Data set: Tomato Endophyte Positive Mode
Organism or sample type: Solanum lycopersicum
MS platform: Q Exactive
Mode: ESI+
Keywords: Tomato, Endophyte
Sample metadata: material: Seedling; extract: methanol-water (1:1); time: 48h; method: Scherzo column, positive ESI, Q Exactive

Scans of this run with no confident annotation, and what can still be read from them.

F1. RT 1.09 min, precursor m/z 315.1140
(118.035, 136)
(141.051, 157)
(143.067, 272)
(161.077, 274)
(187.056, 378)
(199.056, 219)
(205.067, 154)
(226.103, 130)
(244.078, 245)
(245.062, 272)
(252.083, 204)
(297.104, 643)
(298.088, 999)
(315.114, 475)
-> Losses from the precursor: NH3 to 298.088, H2O to 297.104. No confident formula. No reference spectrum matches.

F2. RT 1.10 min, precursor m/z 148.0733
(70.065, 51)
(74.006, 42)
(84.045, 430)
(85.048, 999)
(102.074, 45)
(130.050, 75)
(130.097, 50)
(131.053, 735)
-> Composition C7H11NNaO+; not identified further. Another ion of the same compound would help confirm this. Some main peaks are unassigned, so the spectrum may be mixed.

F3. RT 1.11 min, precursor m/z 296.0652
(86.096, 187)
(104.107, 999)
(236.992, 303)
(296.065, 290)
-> Likely Glycero-3-phosphocholine, C[N+](C)(C)CCOP(=O)([O-])OCC(O)CO (C8H20NO6P, [M+K]+).
Structure candidates for C8H20NO6P [M+K]+, most likely first: Glycero-3-phosphocholine, C[N+](C)(C)CCOP(=O)([O-])OCC(O)CO (87%) | not listed (13%)
Peak assignments: 86.096 = C5H12N+ | 104.107 = C5H14NO+ choline | 236.992 = C5H11KO6P+ from *CCOP(=O)([O-])OCC(O)CO | 296.065 = C8H20KNO6P+ precursor

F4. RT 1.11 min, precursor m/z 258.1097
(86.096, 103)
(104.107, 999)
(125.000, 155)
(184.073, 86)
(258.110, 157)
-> Tentative formulas, best first: C8H21NO6P+ 0.69; C10H21KNO4+ 0.13; C13H17NNaO3+ 0.08. If C8H21NO6P+: fragment formulas: 184.073 C5H15NO4P+, 125.000 C2H6O4P+, 104.107 C5H14NO+, 86.096 C5H12N+. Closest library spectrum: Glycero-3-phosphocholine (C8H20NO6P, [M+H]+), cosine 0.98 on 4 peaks; too weak to name it.

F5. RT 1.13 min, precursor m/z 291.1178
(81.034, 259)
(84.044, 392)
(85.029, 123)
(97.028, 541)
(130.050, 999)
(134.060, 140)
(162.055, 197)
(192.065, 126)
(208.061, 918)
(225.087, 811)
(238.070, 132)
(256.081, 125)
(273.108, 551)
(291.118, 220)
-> C11H19N2O7+; most likely C11H18N2O7 as [M+H]+. No structure assigned.
Structure candidates, most likely first: Chrysopine, NC(=O)CCC1NCC2(OCC(O)C(O)C2O)OC1=O as [M+H]+ (25%) | NC(=O)CCC(NCC(=O)C(O)C(O)C(O)CO)C(=O)O as [M+H-H2O]+ (21%) | not listed (54%)
Peak assignments: 81.034 = C5H5O+ | 84.044 = C4H6NO+ | 85.029 = C4H5O2+ | 97.028 = C5H5O2+ | 130.050 = C5H8NO3+ | 134.060 = C8H8NO+ | 162.055 = C9H8NO2+ | 192.065 = C10H10NO3+ (loss of CH9NO4) | 208.061 = C10H10NO4+ (loss of CH9NO3) | 225.087 = C10H13N2O4+ (loss of CH6O3) | 238.070 = C11H12NO5+ (loss of 2 H2O + NH3) | 256.081 = C11H14NO6+ (loss of H2O + NH3) | 273.108 = C11H17N2O6+ (loss of H2O) | 291.118 = C11H19N2O7+ precursor

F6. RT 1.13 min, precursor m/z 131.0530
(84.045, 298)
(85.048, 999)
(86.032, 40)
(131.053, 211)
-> Composition C5H8NO3+; not identified further. What was isolated is the M+1 isotope of that ion.

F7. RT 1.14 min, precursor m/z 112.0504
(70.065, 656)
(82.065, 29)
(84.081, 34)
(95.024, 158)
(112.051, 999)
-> C4H6N3O+; most likely C4H5N3O as [M+H]+. No structure assigned.

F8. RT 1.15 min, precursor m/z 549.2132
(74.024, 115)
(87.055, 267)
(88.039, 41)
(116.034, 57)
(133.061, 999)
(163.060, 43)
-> Small ions: 116.034 C4H6NO3+, 87.055 C3H7N2O+, 74.024 C2H4NO2+. Tentative formulas, best first: C19H37N2O16+ 0.31. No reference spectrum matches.

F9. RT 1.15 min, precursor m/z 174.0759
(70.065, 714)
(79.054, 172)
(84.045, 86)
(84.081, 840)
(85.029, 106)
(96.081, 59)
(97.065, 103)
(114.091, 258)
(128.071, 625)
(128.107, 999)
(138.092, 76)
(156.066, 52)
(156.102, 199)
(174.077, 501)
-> Composition C7H12NO4+; not identified further.
Peak assignments: 70.065 = C4H8N+ | 79.054 = C6H7+ (loss of CH5NO4) | 84.045 = C4H6NO+ (loss of C3H6O3) | 84.081 = C5H10N+ (loss of C2H2O4) | 85.029 = C4H5O2+ (loss of C3H7NO2) | 96.081 = C6H10N+ (loss of CH2O4) | 97.065 = C6H9O+ (loss of CH3NO3) | 128.071 = C6H10NO2+ (loss of CH2O2) | 156.066 = C7H10NO3+ (loss of H2O) | 174.077 = C7H12NO4+ precursor

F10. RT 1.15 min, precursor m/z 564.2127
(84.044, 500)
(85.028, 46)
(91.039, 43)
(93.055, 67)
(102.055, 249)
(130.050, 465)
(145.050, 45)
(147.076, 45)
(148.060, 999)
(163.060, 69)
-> Small ions: 130.050 C5H8NO3+, 102.055 C4H8NO2+, 93.055 C3H9O3+, 84.044 C4H6NO+. No confident formula. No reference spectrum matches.

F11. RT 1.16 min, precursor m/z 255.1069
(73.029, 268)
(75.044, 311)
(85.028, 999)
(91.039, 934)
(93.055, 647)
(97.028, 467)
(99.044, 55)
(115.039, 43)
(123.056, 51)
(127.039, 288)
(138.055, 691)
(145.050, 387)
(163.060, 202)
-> [M+H]+ of C9H18O8; a weak lead is OCC(O)COC1OC(CO)C(O)C(O)C1O or something close to it.
Structure candidates for C9H18O8 [M+H]+, most likely first: OCC(O)COC1OC(CO)C(O)C(O)C1O (52%) | 2-(alpha-galactosyl)glycerol, OCC(CO)OC1OC(CO)C(O)C(O)C1O (23%) | OCC(O)COC1(O)COC(C(O)CO)C1O (3%) | not listed (22%)
Peak assignments: 73.029 = C3H5O2+ | 75.044 = C3H7O2+ | 85.028 = C4H5O2+ | 91.039 = C3H7O3+ | 93.055 = C3H9O3+ | 97.028 = C5H5O2+ | 99.044 = C5H7O2+ | 115.039 = C5H7O3+ | 127.039 = C6H7O3+ | 145.050 = C6H9O4+ | 163.060 = C6H11O5+ (loss of C3H8O3)

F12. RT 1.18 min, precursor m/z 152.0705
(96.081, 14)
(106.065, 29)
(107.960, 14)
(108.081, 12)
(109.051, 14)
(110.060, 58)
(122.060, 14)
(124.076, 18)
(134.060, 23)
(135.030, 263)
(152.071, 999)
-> Composition C8H10NO2+; not identified further.

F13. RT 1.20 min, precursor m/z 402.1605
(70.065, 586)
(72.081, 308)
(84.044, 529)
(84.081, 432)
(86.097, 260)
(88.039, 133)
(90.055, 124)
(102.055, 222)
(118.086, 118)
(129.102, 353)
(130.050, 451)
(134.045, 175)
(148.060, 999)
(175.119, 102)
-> Small ions: 130.050 C5H8NO3+, 129.102 C6H13N2O+, 118.086 C5H12NO2+, 102.055 C4H8NO2+, 90.055 C3H8NO2+, 88.039 C3H6NO2+, 86.097 C5H12N+, 84.081 C5H10N+, 84.044 C4H6NO+, 72.081 C4H10N+, 70.065 C4H8N+. No confident formula. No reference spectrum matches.

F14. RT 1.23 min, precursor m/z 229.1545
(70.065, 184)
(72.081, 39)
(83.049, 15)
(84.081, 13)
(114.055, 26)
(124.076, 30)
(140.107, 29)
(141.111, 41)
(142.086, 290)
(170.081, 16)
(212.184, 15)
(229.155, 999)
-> Likely Tmap, CC(C(=O)N1CCCC1C(=O)[O-])[N+](C)(C)C (C11H21N2O3, [M]+).
Structure candidates for C11H20N2O3 [M]+, most likely first: Tmap, CC(C(=O)N1CCCC1C(=O)[O-])[N+](C)(C)C (71%) | not listed (29%)
Peak assignments: 70.065 = C4H8N+ pyrrolinium (proline/pyrrolidine immonium) | 72.081 = C4H10N+ | 83.049 = C5H7O+ | 84.081 = C5H10N+ | 114.055 = C5H8NO2+ | 124.076 = C7H10NO+ | 140.107 = C8H14NO+ (loss of C3H7NO2) | 142.086 = C7H12NO2+ (loss of C4H9NO) | 170.081 = C8H12NO3+ (loss of C3H9N) | 229.155 = C11H21N2O3+ precursor

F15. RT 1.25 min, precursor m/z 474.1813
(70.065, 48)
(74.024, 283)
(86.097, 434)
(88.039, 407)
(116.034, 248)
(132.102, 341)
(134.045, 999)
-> Small ions: 132.102 C6H14NO2+, 116.034 C4H6NO3+, 88.039 C3H6NO2+, 86.097 C5H12N+, 74.024 C2H4NO2+. No confident formula. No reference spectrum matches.

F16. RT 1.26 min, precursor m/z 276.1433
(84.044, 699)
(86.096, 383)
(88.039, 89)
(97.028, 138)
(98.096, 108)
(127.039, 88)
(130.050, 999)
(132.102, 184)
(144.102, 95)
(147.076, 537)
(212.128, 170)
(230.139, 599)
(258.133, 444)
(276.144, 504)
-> C12H22NO6+; most likely C12H21NO6 as [M+H]+. No structure assigned.
Peak assignments: 84.044 = C4H6NO+ | 86.096 = C5H12N+ | 88.039 = C3H6NO2+ | 97.028 = C5H5O2+ | 98.096 = C6H12N+ | 127.039 = C6H7O3+ | 130.050 = C5H8NO3+ | 132.102 = C6H14NO2+ | 144.102 = C7H14NO2+ | 212.128 = C11H18NO3+ (loss of CH2O2 + H2O) | 230.139 = C11H20NO4+ (loss of CH2O2) | 258.133 = C12H20NO5+ (loss of H2O) | 276.144 = C12H22NO6+ precursor

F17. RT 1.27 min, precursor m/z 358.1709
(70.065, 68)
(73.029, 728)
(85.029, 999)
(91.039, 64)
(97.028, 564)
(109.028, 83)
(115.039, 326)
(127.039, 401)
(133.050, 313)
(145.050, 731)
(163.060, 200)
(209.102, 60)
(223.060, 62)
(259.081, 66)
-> [M+NH4]+ of C13H24O10; a weak lead is Gaultherioside, CCOC1OC(COC2OCC(O)C(O)C2O)C(O)C(O)C1O or something close to it.
Structure candidates for C13H24O10 [M+NH4]+, most likely first: Gaultherioside, CCOC1OC(COC2OCC(O)C(O)C2O)C(O)C(O)C1O (34%) | CCOC1OCC(O)C(O)C1OC1OC(CO)C(O)C(O)C1O (4%) | not listed (62%)
Peak assignments: 73.029 = C3H5O2+ | 85.029 = C4H5O2+ | 91.039 = C3H7O3+ | 97.028 = C5H5O2+ | 109.028 = C6H5O2+ | 115.039 = C5H7O3+ | 127.039 = C6H7O3+ | 133.050 = C5H9O4+ | 145.050 = C6H9O4+ | 163.060 = C6H11O5+ | 209.102 = C8H17O6+ | 259.081 = C11H15O7+ (loss of C2H13NO3)

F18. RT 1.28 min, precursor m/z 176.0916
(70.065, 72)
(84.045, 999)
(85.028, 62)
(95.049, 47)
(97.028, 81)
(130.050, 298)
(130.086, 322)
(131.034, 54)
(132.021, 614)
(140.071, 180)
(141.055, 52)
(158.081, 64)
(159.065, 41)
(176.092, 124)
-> Tentatively Poly(gamma-ethyl L-glutamate), CCOC(=O)CCC(N)C(=O)O (C7H13NO4, [M+H]+).
Structure candidates for C7H13NO4 [M+H]+, most likely first: Poly(gamma-ethyl L-glutamate), CCOC(=O)CCC(N)C(=O)O (64%) | not listed (36%)
Peak assignments: 70.065 = C4H8N+ | 84.045 = C4H6NO+ (loss of C3H8O3) | 85.028 = C4H5O2+ (loss of C3H9NO2) | 95.049 = C6H7O+ (loss of CH7NO3) | 97.028 = C5H5O2+ (loss of C2H9NO2) | 130.050 = C5H8NO3+ (loss of C2H6O) | 130.086 = C6H12NO2+ (loss of CH2O2) | 131.034 = C5H7O4+ (loss of C2H7N) | 140.071 = C7H10NO2+ (loss of 2 H2O) | 141.055 = C7H9O3+ (loss of H2O + NH3) | 158.081 = C7H12NO3+ (loss of H2O) | 159.065 = C7H11O4+ (loss of NH3) | 176.092 = C7H14NO4+ precursor

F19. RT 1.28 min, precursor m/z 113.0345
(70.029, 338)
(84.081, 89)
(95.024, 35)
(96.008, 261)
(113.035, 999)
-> Likely Uracil, O=c1cc[nH]c(=O)[nH]1 (C4H4N2O2, [M+H]+). Class: Diazines.
Structure candidates for C4H4N2O2 [M+H]+, most likely first: Uracil, O=c1cc[nH]c(=O)[nH]1 (78%) | not listed (22%)
Peak assignments: 70.029 = C3H4NO+ (loss of HNCO) | 95.024 = C4H3N2O+ (loss of H2O) | 96.008 = C4H2NO2+ (loss of NH3) | 113.035 = C4H5N2O2+ precursor

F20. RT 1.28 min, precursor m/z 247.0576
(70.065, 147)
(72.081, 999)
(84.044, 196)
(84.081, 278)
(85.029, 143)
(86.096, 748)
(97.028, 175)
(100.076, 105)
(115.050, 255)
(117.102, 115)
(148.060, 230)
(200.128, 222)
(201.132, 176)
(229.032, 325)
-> Small ions: 115.050 C4H7N2O2+, 100.076 C5H10NO+, 97.028 C5H5O2+, 86.096 C5H12N+, 85.029 C4H5O2+, 84.081 C5H10N+, 84.044 C4H6NO+, 72.081 C4H10N+, 70.065 C4H8N+. No confident formula. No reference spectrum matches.

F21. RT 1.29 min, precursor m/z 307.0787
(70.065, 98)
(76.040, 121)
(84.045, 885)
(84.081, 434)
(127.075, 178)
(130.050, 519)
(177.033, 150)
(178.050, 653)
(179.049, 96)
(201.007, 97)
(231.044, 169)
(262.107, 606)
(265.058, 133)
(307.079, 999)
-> Small ions: 130.050 C5H8NO3+, 127.075 C7H11O2+, 84.081 C5H10N+, 84.045 C4H6NO+, 76.040 C2H6NO2+, 70.065 C4H8N+. No confident formula. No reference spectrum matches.

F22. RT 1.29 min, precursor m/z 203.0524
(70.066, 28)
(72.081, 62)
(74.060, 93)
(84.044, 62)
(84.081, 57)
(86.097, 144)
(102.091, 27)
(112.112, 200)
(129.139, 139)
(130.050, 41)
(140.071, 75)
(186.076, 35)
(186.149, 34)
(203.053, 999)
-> Small ions: 130.050 C5H8NO3+, 84.044 C4H6NO+. No confident formula. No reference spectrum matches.

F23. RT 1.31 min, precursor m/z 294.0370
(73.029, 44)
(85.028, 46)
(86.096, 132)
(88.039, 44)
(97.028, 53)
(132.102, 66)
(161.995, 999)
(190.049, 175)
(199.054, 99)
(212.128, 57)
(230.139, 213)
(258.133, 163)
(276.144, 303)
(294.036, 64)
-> Losses from the precursor: C5H8O4 to 161.995. Small ions: 97.028 C5H5O2+, 86.096 C5H12N+. No confident formula. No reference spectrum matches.

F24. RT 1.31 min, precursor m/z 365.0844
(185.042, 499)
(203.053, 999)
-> [M+Na]+ of C15H18O9; a weak lead is Caffeic acid hexoside, O=C(C=Cc1ccc(O)c(O)c1)OC1OC(CO)C(O)C(O)C1O or something close to it.
Structure candidates for C15H18O9 [M+Na]+, most likely first: Caffeic acid hexoside, O=C(C=Cc1ccc(O)c(O)c1)OC1OC(CO)C(O)C(O)C1O (7%) | O=CC(OC(=O)C=Cc1ccc(O)c(O)c1)C(O)C(O)C(O)CO (4%) | not listed (89%)
Peak assignments: 185.042 = C6H10NaO5+ | 203.053 = C6H12NaO6+

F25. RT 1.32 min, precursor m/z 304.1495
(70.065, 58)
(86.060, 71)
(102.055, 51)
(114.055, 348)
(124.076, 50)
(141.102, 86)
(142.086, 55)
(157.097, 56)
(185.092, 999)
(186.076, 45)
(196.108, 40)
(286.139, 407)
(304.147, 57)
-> Likely Nicotianamine, NC(CCNC(CCN1CCC1C(=O)O)C(=O)O)C(=O)O (C12H21N3O6, [M+H]+).
Structure candidates for C12H21N3O6 [M+H]+, most likely first: Nicotianamine, NC(CCNC(CCN1CCC1C(=O)O)C(=O)O)C(=O)O (75%) | not listed (25%)
Peak assignments: 70.065 = C4H8N+ | 86.060 = C4H8NO+ | 102.055 = C4H8NO2+ | 114.055 = C5H8NO2+ from *CN1CCC1C(=O)O | 124.076 = C7H10NO+ | 141.102 = C7H13N2O+ | 142.086 = C7H12NO2+ | 157.097 = C7H13N2O2+ | 185.092 = C8H13N2O3+ | 186.076 = C8H12NO4+ from *C(CCN1CCC1C(=O)O)C(=O)O | 196.108 = C9H14N3O2+ | 286.139 = C12H20N3O5+ (loss of H2O) | 304.147 = C12H22N3O6+ precursor

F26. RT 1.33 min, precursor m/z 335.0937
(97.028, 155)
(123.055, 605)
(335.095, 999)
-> Best ion formula, uncertain: C11H20NaO10+. Another ion of the same compound would help confirm this.

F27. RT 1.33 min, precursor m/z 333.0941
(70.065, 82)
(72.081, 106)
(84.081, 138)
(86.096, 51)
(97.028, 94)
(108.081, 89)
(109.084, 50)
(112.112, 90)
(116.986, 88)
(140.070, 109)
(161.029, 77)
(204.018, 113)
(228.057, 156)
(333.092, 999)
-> Small ions: 140.070 C7H10NO2+, 112.112 C7H14N+, 108.081 C7H10N+, 97.028 C5H5O2+, 86.096 C5H12N+, 84.081 C5H10N+, 72.081 C4H10N+, 70.065 C4H8N+. No confident formula. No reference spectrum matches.

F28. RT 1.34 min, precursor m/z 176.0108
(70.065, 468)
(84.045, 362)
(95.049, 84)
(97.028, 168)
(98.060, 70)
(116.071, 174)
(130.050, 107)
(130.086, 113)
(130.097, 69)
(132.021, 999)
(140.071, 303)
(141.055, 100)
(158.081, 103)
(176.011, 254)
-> Losses from the precursor: CO2 to 132.021. Small ions: 97.028 C5H5O2+, 95.049 C6H7O+, 84.045 C4H6NO+. No confident formula. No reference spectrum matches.

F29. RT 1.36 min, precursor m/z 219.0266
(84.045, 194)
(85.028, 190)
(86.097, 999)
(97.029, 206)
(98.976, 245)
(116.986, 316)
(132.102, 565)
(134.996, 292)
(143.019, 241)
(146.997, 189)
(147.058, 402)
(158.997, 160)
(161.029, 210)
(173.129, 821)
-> Small ions: 97.029 C5H5O2+, 85.028 C4H5O2+, 84.045 C4H6NO+. No confident formula. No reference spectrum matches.
